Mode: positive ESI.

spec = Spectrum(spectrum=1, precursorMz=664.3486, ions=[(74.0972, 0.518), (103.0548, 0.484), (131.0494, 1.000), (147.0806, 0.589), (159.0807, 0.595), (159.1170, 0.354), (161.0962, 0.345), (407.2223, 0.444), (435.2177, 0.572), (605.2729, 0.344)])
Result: Ion formula probably C38H50NO9+. Energy setting: 27.5.
Annotated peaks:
- 103.0548 = C8H7+
- 131.0494 = C9H7O+
- 147.0806 = C10H11O+
- 159.0807 = C11H11O+
- 159.1170 = C12H15+
- 161.0962 = C11H13O+
- 407.2223 = C26H31O4+
- 435.2177 = C27H31O5+

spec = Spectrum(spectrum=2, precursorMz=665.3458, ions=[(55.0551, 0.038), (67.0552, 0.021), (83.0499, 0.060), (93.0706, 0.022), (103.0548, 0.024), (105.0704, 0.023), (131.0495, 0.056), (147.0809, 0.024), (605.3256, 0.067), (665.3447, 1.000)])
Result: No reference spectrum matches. No confident formula. Precursor loses C2H4O2 to 605.3256. Small ions: 105.0704 C8H9+, 103.0548 C8H7+, 93.0706 C7H9+, 83.0499 C5H7O+. Energy setting: 27.5.

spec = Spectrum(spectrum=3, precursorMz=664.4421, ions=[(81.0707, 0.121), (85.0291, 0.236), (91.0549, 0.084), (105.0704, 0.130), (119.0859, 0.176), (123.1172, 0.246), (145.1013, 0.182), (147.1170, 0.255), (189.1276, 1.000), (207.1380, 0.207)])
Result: C37H62NO9+; most likely C37H58O9 as [M+NH4]+. No structure assigned. Energy setting: 27.5.
Annotated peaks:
- 81.0707 = C6H9+
- 85.0291 = C4H5O2+
- 91.0549 = C7H7+
- 105.0704 = C8H9+
- 119.0859 = C9H11+
- 123.1172 = C9H15+
- 145.1013 = C11H13+
- 147.1170 = C11H15+
- 189.1276 = C13H17O+
- 207.1380 = C13H19O2+

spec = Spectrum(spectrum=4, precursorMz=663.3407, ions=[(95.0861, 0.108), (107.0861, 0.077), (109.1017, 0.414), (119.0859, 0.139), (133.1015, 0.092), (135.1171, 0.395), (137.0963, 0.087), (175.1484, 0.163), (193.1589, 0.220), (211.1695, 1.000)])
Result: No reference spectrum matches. Candidate ion formulas, none certain: C32H55O12S+, score 0.52. Under C32H55O12S+: peaks explained: 211.1695 C13H23O2+, 193.1589 C13H21O+, 175.1484 C13H19+, 137.0963 C9H13O+, 135.1171 C10H15+, 133.1015 C10H13+, 119.0859 C9H11+, 109.1017 C8H13+, 107.0861 C8H11+, 95.0861 C7H11+. Energy setting: 27.5.

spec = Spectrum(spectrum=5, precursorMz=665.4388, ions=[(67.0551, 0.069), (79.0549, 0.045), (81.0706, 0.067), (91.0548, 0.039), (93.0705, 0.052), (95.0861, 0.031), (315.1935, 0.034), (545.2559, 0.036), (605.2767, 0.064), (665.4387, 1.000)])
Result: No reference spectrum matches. No confident formula. Small ions: 95.0861 C7H11+, 93.0705 C7H9+, 91.0548 C7H7+, 81.0706 C6H9+, 79.0549 C6H7+. Energy setting: 27.5.

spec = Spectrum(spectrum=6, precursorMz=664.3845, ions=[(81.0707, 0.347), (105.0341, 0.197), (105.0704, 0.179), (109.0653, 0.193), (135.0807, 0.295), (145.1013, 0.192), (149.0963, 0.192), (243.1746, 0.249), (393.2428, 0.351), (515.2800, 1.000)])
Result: Ion formula probably C39H54NO8+. Energy setting: 27.5.
Annotated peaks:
- 81.0707 = C6H9+
- 105.0341 = C7H5O+
- 105.0704 = C8H9+
- 109.0653 = C7H9O+
- 135.0807 = C9H11O+
- 145.1013 = C11H13+
- 149.0963 = C10H13O+
- 243.1746 = C17H23O+
- 393.2428 = C26H33O3+
- 515.2800 = C33H39O5+

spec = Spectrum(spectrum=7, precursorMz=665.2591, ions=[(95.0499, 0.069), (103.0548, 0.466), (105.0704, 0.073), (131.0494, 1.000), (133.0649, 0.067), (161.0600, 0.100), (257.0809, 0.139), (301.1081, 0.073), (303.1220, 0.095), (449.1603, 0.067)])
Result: C36H41O12+; most likely C36H40O12 as [M+H]+. No structure assigned. Energy setting: 27.5.
Annotated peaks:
- 95.0499 = C6H7O+
- 103.0548 = C8H7+
- 105.0704 = C8H9+
- 131.0494 = C9H7O+
- 133.0649 = C9H9O+
- 161.0600 = C10H9O2+
- 257.0809 = C15H13O4+
- 301.1081 = C17H17O5+
- 449.1603 = C26H25O7+

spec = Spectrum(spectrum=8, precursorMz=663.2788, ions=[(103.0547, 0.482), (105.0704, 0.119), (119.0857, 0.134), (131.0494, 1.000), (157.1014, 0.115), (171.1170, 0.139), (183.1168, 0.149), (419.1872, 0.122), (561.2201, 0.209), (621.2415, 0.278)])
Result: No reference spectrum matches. Candidate ion formulas, none certain: C37H43O11+, score 0.14. Small ions: 171.1170 C13H15+, 157.1014 C12H13+, 119.0857 C9H11+, 105.0704 C8H9+, 103.0547 C8H7+. Energy setting: 27.5.

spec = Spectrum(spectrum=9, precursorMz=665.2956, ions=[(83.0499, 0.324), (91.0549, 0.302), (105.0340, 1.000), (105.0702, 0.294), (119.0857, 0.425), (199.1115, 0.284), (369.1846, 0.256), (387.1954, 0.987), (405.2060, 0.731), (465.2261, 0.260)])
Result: Ion formula probably C37H45O11+. Energy setting: 27.5.
Annotated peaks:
- 83.0499 = C5H7O+
- 91.0549 = C7H7+
- 105.0340 = C7H5O+
- 105.0702 = C8H9+
- 119.0857 = C9H11+
- 199.1115 = C14H15O+
- 387.1954 = C26H27O3+
- 405.2060 = C26H29O4+

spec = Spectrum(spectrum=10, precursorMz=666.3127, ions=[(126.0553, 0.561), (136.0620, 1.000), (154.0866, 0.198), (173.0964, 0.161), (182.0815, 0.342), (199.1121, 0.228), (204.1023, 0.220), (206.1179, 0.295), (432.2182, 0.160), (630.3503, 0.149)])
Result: Ion formula probably C33H48NO13+. Energy setting: 27.5.
Chance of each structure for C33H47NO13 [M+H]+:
- Natamycin, CC1CC=CC=CC=CC=CC(OC2OC(C)C(O)C(N)C2O)CC2OC(O)(CC(O)CC3OC3C=CC(=O)O1)CC(O)C2C(=O)O, p=0.10
- something else, p=0.90
Annotated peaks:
- 126.0553 = C6H8NO2+
- 154.0866 = C8H12NO2+
- 173.0964 = C12H13O+
- 182.0815 = C9H12NO3+
- 199.1121 = C14H15O+
- 204.1023 = C12H14NO2+
- 206.1179 = C12H16NO2+

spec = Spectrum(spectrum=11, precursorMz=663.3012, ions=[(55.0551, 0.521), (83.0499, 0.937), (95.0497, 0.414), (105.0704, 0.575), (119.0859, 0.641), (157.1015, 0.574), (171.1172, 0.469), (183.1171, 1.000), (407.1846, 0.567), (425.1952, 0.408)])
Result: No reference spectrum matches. No confident formula. Small ions: 171.1172 C13H15+, 157.1015 C12H13+, 119.0859 C9H11+, 105.0704 C8H9+, 95.0497 C6H7O+, 83.0499 C5H7O+. Energy setting: 27.5.

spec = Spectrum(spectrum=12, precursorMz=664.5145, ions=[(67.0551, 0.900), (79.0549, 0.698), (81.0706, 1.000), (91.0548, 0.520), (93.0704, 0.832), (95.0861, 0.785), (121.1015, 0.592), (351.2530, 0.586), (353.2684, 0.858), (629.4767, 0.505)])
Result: Ion formula probably C39H70NO7+. Energy setting: 27.5.
Annotated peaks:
- 67.0551 = C5H7+
- 79.0549 = C6H7+
- 81.0706 = C6H9+
- 91.0548 = C7H7+
- 93.0704 = C7H9+
- 95.0861 = C7H11+
- 121.1015 = C9H13+
- 351.2530 = C21H35O4+

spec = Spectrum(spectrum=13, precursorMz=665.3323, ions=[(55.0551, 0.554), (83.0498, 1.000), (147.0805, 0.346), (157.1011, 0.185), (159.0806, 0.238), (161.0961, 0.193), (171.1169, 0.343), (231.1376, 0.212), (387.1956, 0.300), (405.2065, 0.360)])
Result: Tentatively 1-O-Deacetyl-1-O-tigloylohchinolide B, CC=C(C)C(=O)OC1C2OCC3(C)C(OC(C)=O)CC(OC(=O)C(C)=CC)C(C)(C23)C2CC(=O)OC3CC(c4ccoc4)C(C)=C3C12C or a related isomer (C38H48O10, [M+H]+). Energy setting: 27.5.
Annotated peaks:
- 55.0551 = C4H7+
- 83.0498 = C5H7O+
- 147.0805 = C10H11O+
- 157.1011 = C12H13+
- 159.0806 = C11H11O+
- 161.0961 = C11H13O+
- 171.1169 = C13H15+
- 231.1376 = C15H19O2+
- 387.1956 = C26H27O3+
- 405.2065 = C26H29O4+

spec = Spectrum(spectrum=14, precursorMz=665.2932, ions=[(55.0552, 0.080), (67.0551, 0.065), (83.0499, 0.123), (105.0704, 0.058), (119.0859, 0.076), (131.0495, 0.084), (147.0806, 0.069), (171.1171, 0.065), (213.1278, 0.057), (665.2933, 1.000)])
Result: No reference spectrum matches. No confident formula. Small ions: 171.1171 C13H15+, 119.0859 C9H11+, 105.0704 C8H9+, 83.0499 C5H7O+. Energy setting: 27.5.

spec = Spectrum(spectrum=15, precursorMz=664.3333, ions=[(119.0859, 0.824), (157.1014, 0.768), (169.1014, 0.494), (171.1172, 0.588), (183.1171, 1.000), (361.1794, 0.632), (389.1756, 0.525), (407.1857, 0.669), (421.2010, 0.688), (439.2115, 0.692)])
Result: Ion formula probably C34H50NO12+. Energy setting: 27.5.
Annotated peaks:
- 119.0859 = C9H11+
- 157.1014 = C12H13+
- 169.1014 = C13H13+
- 171.1172 = C13H15+
- 183.1171 = C14H15+
- 439.2115 = C26H31O6+

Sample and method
Source given for the study: Melia azedarach
Acquired on: Q Exactive
Study: Reference metabolome of Melia azedarach, several tissues, redundant spectra removed
